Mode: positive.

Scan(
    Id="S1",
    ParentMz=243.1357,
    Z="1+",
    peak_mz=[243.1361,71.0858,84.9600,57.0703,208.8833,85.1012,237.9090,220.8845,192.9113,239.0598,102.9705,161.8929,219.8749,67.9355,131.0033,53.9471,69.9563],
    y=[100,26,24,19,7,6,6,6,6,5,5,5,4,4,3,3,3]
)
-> Ion formula probably C14H20NaO2+. This ion alone may not settle the call. It comes off at 368 s.

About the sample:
Mass spectrometer: Q Exactive
Method: C18 RP-UHPLC Q Exactive positive
Run type: blank
Study: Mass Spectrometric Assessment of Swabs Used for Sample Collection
